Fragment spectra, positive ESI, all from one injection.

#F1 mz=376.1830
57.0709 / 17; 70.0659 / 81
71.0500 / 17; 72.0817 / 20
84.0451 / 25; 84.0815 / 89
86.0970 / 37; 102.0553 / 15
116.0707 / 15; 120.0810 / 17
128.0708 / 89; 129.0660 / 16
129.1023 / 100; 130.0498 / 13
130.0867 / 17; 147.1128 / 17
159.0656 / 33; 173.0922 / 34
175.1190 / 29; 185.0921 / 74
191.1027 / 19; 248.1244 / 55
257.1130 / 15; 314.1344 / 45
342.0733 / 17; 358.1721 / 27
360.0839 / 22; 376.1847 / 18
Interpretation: Ion C14H26N5O7+, likely [M+H]+ of C14H25N5O7; structure open. Confidence 0.76. Retention 879 s.
Peak formulas, by exact mass: 57.0709 C4H9+; 70.0659 C4H8N+; 71.0500 C4H7O+; 72.0817 C4H10N+; 84.0451 C4H6NO+; 84.0815 C5H10N+; 86.0970 C5H12N+; 102.0553 C4H8NO2+; 116.0707 C5H10NO2+; 120.0810 C8H10N+; 128.0708 C6H10NO2+; 129.0660 C5H9N2O2+; 129.1023 C6H13N2O+; 130.0498 C5H8NO3+; 130.0867 C6H12NO2+; 147.1128 C6H15N2O2+; 159.0656 C7H11O4+; 173.0922 C7H13N2O3+; 175.1190 C6H15N4O2+; 185.0921 C8H13N2O3+ (loss of C6H13N3O4); 191.1027 C7H15N2O4+ (loss of C7H11N3O3); 248.1244 C9H18N3O5+ (loss of C5H8N2O2); 257.1130 C9H15N5O4+•; 376.1847 C14H26N5O7+ precursor

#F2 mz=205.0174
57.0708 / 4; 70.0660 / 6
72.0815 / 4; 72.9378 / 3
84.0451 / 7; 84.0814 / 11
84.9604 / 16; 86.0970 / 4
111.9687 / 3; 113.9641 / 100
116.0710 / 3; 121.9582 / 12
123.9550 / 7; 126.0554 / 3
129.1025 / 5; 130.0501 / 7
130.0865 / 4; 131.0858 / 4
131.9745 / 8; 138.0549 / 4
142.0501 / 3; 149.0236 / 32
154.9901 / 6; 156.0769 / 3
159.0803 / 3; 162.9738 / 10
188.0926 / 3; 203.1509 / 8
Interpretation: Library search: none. No formula scored well. Retention 879 s.

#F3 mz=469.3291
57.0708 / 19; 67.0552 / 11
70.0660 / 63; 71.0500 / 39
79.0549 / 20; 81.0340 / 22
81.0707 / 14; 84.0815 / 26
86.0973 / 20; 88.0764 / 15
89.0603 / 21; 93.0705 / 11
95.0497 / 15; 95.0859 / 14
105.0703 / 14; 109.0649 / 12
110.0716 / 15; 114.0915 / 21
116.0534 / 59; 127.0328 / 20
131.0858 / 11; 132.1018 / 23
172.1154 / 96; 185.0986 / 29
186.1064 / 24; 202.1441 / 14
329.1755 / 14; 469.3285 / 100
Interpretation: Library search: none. No formula scored well. Small ions: 131.0858 C10H11+, 114.0915 C6H12NO+, 110.0716 C5H8N3+, 109.0649 C7H9O+, 105.0703 C8H9+, 95.0859 C7H11+, 95.0497 C6H7O+, 93.0705 C7H9+, 89.0603 C4H9O2+, 88.0764 C4H10NO+, 84.0815 C5H10N+, 81.0340 C5H5O+, 79.0549 C6H7+. Retention 882 s.

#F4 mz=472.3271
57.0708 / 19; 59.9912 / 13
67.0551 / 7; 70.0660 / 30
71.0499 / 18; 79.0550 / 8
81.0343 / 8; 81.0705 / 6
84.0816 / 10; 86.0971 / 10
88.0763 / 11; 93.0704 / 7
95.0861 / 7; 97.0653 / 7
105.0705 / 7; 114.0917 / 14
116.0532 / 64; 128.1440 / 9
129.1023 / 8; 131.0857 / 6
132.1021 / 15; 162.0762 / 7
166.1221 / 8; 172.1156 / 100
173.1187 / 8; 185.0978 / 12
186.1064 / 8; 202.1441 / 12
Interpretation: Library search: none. No formula scored well. Small ions: 132.1021 C6H14NO2+, 131.0857 C10H11+, 129.1023 C6H13N2O+, 128.1440 C8H18N+, 114.0917 C6H12NO+, 105.0705 C8H9+, 97.0653 C6H9O+, 95.0861 C7H11+, 93.0704 C7H9+, 88.0763 C4H10NO+, 86.0971 C5H12N+, 81.0705 C6H9+, 79.0550 C6H7+. Retention 883 s.

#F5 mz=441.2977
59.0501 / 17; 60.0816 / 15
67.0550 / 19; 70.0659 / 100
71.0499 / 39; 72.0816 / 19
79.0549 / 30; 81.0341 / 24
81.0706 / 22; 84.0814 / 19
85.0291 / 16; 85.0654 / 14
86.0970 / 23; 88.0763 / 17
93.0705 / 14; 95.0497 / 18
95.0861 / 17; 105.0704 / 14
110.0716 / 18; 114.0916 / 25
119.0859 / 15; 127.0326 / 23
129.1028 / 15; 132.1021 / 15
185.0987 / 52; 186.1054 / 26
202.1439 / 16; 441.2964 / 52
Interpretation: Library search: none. No formula scored well. Small ions: 132.1021 C6H14NO2+, 129.1028 C6H13N2O+, 119.0859 C9H11+, 114.0916 C6H12NO+, 110.0716 C5H8N3+, 105.0704 C8H9+, 95.0861 C7H11+, 95.0497 C6H7O+, 93.0705 C7H9+, 88.0763 C4H10NO+, 86.0970 C5H12N+, 85.0654 C5H9O+, 85.0291 C4H5O2+, 84.0814 C5H10N+, 81.0706 C6H9+, 81.0341 C5H5O+, 79.0549 C6H7+. Retention 885 s.

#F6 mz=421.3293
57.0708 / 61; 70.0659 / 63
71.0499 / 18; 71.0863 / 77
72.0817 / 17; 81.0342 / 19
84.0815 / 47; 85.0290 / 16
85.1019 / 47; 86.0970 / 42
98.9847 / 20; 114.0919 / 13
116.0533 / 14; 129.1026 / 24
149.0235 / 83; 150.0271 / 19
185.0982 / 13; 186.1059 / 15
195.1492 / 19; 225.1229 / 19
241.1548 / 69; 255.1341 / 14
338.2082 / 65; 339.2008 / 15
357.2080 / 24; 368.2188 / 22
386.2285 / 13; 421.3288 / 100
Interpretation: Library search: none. No formula scored well. Small ions: 149.0235 C8H5O3+, 129.1026 C6H13N2O+, 114.0919 C6H12NO+, 86.0970 C5H12N+, 85.1019 C6H13+, 85.0290 C4H5O2+, 84.0815 C5H10N+, 81.0342 C5H5O+. Retention 887 s.

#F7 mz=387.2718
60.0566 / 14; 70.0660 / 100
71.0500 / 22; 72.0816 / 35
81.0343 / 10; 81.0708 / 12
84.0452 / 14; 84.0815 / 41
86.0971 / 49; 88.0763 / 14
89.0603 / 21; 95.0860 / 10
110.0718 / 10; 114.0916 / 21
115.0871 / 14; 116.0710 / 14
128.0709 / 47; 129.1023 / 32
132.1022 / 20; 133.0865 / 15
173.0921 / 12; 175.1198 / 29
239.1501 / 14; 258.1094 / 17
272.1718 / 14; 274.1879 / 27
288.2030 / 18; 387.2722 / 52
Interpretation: Ion C17H35N6O4+, likely [M+H]+ of C17H34N6O4; structure open. Confidence 0.75. Retention 888 s.
Ranked candidates for C17H34N6O4 [M+H]+: isoleucylvalylarginine, CCC(C)C(N)C(=O)NC(C(=O)NC(CCCN=C(N)N)C(=O)O)C(C)C 31%; valylleucylarginine, CC(C)CC(NC(=O)C(N)C(C)C)C(=O)NC(CCCN=C(N)N)C(=O)O 9%; Val-Arg-Ile, CCC(C)C(NC(=O)C(CCCN=C(N)N)NC(=O)C(N)C(C)C)C(=O)O 8%; VIR, CCC(C)C(NC(=O)C(N)C(C)C)C(=O)NC(CCCN=C(N)N)C(=O)O 6%; Ile-Arg-Val, CCC(C)C(N)C(=O)NC(CCCN=C(N)N)C(=O)NC(C(=O)O)C(C)C 3%; other 43%
Peak formulas, by exact mass: 70.0660 C4H8N+; 71.0500 C4H7O+; 72.0816 C4H10N+; 81.0343 C5H5O+; 81.0708 C6H9+; 84.0452 C4H6NO+; 84.0815 C5H10N+; 86.0971 C5H12N+; 88.0763 C4H10NO+; 95.0860 C7H11+; 110.0718 C5H8N3+; 114.0916 C6H12NO+; 115.0871 C5H11N2O+; 116.0710 C5H10NO2+; 128.0709 C6H10NO2+; 129.1023 C6H13N2O+; 132.1022 C6H14NO2+; 173.0921 C7H13N2O3+; 175.1198 C6H15N4O2+; 239.1501 C11H19N4O2+ (loss of C6H16N2O2); 272.1718 C11H22N5O3+ (loss of C6H13NO); 274.1879 C11H24N5O3+ (loss of C6H11NO); 387.2722 C17H35N6O4+ precursor

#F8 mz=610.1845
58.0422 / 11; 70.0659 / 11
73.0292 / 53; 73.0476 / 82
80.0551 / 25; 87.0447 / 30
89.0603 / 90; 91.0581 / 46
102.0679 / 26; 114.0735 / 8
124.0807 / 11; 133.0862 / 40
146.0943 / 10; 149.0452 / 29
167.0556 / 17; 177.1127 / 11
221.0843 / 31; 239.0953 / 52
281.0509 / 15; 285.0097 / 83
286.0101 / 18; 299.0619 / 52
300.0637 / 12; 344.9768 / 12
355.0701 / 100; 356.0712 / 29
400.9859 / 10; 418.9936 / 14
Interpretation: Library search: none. No formula scored well. Small ions: 149.0452 C5H9O5+, 133.0862 C6H13O3+, 89.0603 C4H9O2+, 87.0447 C4H7O2+. Retention 893 s.

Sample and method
Organism: Streptomyces nojiriensis
Instrument: Q Exactive HF
Genome: CP071139
Strain: JCM 3382
Material: culture extract
Genotype: wild type
Dataset: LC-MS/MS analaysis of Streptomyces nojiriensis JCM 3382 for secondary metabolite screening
